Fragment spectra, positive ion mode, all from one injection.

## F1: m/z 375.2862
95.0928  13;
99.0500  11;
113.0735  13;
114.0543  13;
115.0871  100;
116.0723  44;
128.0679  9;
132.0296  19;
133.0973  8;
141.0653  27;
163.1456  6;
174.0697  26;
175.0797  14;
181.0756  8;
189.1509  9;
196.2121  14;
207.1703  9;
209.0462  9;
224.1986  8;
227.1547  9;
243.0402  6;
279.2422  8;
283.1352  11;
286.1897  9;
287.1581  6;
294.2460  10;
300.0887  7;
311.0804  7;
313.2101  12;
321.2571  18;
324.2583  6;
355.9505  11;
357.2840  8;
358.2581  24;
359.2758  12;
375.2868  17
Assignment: Precursor loses 3 H2O to 321.2571. Low-mass fragments fit 115.0871 C5H11N2O+. Retention time: 4.7 min.

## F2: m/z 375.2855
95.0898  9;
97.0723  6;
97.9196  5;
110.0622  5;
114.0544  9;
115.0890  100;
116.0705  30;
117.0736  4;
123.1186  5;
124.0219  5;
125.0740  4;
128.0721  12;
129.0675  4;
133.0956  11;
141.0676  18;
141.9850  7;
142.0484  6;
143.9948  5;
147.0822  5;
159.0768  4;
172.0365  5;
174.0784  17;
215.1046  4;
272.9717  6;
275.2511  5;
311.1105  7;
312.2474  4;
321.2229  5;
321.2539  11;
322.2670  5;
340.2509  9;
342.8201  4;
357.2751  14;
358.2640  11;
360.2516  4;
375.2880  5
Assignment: Precursor loses H2O to 357.2751, 3 H2O to 321.2539. Low-mass fragments fit 116.0705 C5H10NO2+. Retention time: 4.7 min.

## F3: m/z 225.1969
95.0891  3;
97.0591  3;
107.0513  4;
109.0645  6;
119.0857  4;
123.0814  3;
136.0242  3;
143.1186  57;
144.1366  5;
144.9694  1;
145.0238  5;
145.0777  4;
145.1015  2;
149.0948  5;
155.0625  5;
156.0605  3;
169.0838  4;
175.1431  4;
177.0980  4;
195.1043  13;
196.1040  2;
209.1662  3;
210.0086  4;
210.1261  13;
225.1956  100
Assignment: Likely Dicyclohexylurea, O=C(NC1CCCCC1)NC1CCCCC1 (C13H24N2O, [M+H]+). This scan alone may not settle the call. Retention time: 4.7 min.
Peak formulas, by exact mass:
- 109.0645 C7H9O+
- 119.0857 C9H11+
- 123.0814 C8H11O+
- 143.1186 C7H15N2O+ (piece *NC(=O)NC1CCCCC1)
- 209.1662 C12H21N2O+ (loss of CH4)
- 225.1956 C13H25N2O+ precursor
Ranked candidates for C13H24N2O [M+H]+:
- Dicyclohexylurea, O=C(NC1CCCCC1)NC1CCCCC1 (0.86)
- something else (0.14)

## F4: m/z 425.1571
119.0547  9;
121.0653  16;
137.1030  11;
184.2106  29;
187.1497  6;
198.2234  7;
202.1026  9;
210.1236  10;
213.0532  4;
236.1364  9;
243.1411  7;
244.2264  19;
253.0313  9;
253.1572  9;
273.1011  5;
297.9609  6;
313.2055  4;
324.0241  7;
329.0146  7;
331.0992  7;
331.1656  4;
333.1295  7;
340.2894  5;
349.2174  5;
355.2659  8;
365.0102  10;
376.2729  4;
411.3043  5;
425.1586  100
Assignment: Best ion formula, uncertain: C22H26NaO7+. This ion alone may not settle the call. Retention time: 4.9 min.

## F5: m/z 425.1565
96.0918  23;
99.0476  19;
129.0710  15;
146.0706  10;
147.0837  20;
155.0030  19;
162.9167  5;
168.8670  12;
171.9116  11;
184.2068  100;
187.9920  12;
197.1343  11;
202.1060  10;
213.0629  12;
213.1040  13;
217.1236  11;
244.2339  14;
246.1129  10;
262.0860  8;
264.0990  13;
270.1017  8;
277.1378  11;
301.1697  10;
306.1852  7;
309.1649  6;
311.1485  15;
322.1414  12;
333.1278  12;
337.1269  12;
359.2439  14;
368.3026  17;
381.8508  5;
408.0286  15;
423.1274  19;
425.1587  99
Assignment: Best ion formula, uncertain: C22H26NaO7+. This ion alone may not settle the call. Some main peaks are unassigned, so the spectrum may be mixed. Retention time: 4.9 min.

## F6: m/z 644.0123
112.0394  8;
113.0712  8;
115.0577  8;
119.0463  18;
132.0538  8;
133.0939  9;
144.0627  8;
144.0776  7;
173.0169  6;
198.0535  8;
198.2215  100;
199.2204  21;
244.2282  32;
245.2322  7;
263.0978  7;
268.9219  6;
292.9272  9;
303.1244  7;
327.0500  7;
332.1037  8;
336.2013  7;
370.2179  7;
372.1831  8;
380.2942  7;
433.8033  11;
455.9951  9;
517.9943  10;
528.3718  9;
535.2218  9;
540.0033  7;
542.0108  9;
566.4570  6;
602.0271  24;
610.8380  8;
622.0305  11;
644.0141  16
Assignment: Low-mass fragments fit 113.0712 C5H9N2O+, 112.0394 C5H6NO2+. Retention time: 4.9 min.

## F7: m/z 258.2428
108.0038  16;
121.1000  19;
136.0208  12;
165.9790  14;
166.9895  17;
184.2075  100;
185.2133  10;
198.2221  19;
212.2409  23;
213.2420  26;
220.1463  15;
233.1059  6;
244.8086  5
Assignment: Ion C15H32NO2+, likely [M+H]+ of C15H31NO2; structure open. Retention time: 5.2 min.

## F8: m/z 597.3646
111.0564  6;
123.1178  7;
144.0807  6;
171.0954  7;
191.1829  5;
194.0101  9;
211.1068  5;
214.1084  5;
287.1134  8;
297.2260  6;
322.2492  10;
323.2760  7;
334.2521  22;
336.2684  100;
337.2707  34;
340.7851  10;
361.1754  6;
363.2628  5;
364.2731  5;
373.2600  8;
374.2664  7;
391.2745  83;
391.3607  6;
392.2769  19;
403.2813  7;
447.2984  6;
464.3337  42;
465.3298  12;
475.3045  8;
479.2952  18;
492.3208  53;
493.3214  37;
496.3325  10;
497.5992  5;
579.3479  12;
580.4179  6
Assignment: Low-mass fragments fit 144.0807 C10H10N+, 123.1178 C9H15+, 111.0564 C5H7N2O+. Retention time: 5.2 min.

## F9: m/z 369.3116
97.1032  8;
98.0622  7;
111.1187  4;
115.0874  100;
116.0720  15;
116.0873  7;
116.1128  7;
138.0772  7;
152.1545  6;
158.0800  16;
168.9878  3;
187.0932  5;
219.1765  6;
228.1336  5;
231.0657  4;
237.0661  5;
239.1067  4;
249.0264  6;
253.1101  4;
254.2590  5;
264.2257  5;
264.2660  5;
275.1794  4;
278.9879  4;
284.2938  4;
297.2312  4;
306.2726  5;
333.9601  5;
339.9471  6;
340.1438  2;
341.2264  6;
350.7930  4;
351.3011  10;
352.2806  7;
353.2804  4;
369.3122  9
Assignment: Ion C21H41N2O3+, likely [M+H]+ of C21H40N2O3; structure open. Class: Carboxylic acids and derivatives. Retention time: 5.3 min.
Peak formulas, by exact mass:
- 115.0874 C5H11N2O+
- 116.0720 C5H10NO2+
- 284.2938 C18H38NO+ (loss of C3H3NO2)
- 351.3011 C21H39N2O2+ (loss of H2O)
- 353.2804 C20H37N2O3+ (loss of CH4)
- 369.3122 C21H41N2O3+ precursor

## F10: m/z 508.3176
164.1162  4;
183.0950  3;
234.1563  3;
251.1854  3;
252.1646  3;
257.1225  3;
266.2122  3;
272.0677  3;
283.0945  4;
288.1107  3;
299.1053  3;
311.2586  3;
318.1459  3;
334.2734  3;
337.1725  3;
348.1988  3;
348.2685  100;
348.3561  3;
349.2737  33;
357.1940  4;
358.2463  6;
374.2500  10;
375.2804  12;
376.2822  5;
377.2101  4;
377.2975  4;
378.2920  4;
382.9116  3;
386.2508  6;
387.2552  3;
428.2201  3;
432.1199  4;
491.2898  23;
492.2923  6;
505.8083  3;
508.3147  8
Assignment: Precursor loses NH3 to 491.2898. Formula candidates: C30H42N3O4+ (score 0.48, explains 85%). Retention time: 5.5 min.

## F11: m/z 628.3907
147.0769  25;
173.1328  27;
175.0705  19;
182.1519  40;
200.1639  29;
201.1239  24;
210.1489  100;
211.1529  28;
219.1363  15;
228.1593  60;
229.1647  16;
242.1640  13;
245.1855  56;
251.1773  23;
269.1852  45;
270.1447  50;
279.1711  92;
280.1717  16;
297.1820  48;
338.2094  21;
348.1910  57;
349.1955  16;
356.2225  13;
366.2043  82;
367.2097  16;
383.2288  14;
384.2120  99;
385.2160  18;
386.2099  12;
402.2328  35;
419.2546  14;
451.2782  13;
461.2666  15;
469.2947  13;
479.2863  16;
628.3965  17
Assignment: Ion C30H54N5O9+, likely [M+H]+ of C30H53N5O9; structure open. This scan alone may not settle the call. Retention time: 5.5 min.
Peak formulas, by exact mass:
- 147.0769 C5H11N2O3+
- 173.1328 C13H17+
- 175.0705 C6H11N2O4+
- 200.1639 C11H22NO2+
- 201.1239 C9H17N2O3+
- 210.1489 C12H20NO2+
- 219.1363 C12H17N3O+•
- 228.1593 C12H22NO3+
- 242.1640 C15H20N3+
- 245.1855 C12H25N2O3+
- 251.1773 C14H23N2O2+
- 269.1852 C14H25N2O3+
- 270.1447 C12H20N3O4+
- 279.1711 C15H23N2O3+
- 297.1820 C15H25N2O4+
- 348.1910 C18H26N3O4+
- 356.2225 C19H32O6+•
- 366.2043 C18H28N3O5+
- 419.2546 C23H35N2O5+
- 479.2863 C24H39N4O6+
- 628.3965 C30H54N5O9+ precursor

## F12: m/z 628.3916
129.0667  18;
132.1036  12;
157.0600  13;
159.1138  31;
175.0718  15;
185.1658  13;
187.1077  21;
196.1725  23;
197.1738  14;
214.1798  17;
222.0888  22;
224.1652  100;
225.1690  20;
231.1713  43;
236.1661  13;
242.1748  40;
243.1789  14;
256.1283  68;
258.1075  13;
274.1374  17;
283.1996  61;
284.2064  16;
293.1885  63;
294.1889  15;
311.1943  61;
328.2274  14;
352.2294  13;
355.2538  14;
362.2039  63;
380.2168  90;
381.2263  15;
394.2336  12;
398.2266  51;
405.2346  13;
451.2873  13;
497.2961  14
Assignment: Best ion formula, uncertain: C30H54N5O9+. Retention time: 5.6 min.
Peak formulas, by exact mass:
- 129.0667 C5H9N2O2+
- 157.0600 C6H9N2O3+
- 159.1138 C7H15N2O2+
- 175.0718 C6H11N2O4+
- 185.1658 C10H21N2O+
- 187.1077 C8H15N2O3+
- 214.1798 C12H24NO2+
- 224.1652 C13H22NO2+
- 231.1713 C11H23N2O3+
- 236.1661 C14H22NO2+
- 242.1748 C13H24NO3+
- 256.1283 C11H18N3O4+
- 258.1075 C10H16N3O5+
- 274.1374 C6H20N5O7+
- 284.2064 C13H26N5O2+
- 328.2274 C21H30NO2+
- 355.2538 C14H35N4O6+
- 362.2039 C14H28N5O6+
- 394.2336 C20H32N3O5+
- 405.2346 C17H33N4O7+
- 497.2961 C24H41N4O7+
Ranked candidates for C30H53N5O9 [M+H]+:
- Stephensiolide C, CCCCCCCCCC(=O)NC1C(=O)NC(CO)C(=O)NC(CO)C(=O)NC(C(C)C)C(=O)NC(C(C)C)C(=O)OC1C (0.09)
- CCCCCCCCC(=O)NC1C(=O)NC(CO)C(=O)NC(CO)C(=O)NC(C(C)C)C(=O)NC(C(C)CC)C(=O)OC1C (in silico) (0.04)
- something else (0.87)

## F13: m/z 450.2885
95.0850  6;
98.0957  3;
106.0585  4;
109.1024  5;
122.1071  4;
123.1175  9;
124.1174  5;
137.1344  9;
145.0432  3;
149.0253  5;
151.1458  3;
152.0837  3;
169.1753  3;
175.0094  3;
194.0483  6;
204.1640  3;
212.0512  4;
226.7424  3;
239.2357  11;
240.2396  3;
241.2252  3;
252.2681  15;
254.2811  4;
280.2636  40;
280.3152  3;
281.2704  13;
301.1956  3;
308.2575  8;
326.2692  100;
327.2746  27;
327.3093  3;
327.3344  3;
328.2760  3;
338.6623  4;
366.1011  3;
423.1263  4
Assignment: Low-mass fragments fit 123.1175 C9H15+, 109.1024 C8H13+. Formula candidates: C22H44NO6S+ (score 0.40, explains 76%). Retention time: 6.0 min.

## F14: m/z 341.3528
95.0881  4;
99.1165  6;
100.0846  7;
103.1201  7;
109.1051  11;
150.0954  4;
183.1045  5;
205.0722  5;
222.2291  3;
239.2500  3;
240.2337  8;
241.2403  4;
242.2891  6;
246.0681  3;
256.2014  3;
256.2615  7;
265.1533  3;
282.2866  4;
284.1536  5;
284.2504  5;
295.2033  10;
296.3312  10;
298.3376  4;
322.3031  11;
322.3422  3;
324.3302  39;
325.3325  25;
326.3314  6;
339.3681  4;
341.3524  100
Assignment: Ion C21H45N2O+, likely [M+H]+ of C21H44N2O; structure open. Retention time: 6.1 min.

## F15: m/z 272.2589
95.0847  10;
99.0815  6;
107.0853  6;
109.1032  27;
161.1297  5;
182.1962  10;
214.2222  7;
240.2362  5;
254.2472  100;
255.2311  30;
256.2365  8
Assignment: Ion C16H34NO2+, likely [M+H]+ of C16H33NO2; structure open. Retention time: 6.2 min.
Peak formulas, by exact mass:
- 95.0847 C7H11+
- 99.0815 C6H11O+
- 107.0853 C8H11+
- 254.2472 C16H32NO+ (loss of H2O)
- 255.2311 C16H31O2+ (loss of NH3)
Ranked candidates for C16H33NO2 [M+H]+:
- Myristoyl Ethanolamide, CCCCCCCCCCCCCC(=O)NCCO (0.30)
- N-(1-hydroxyethyl)tetradecanamide, CCCCCCCCCCCCCC(=O)NC(C)O (0.03)
- N-(3-hydroxypropyl)tridecanamide, CCCCCCCCCCCCC(=O)NCCCO (0.03)
- something else (0.64)

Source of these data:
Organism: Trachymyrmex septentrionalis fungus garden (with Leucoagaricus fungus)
Mass spectrometer: maXis
Study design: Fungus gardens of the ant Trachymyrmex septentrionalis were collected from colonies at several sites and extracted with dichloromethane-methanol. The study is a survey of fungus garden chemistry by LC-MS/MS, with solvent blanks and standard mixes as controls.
This injection: latitude and longitude as deposited: 34.58 N, 78.45 W; health: healthy; method: UPLC C18 reversed phase, maXis Q-TOF, ESI positive; material: fungus garden; extract: dichloromethane-methanol 2:1; setting: North Carolina (colony collection site)
Title: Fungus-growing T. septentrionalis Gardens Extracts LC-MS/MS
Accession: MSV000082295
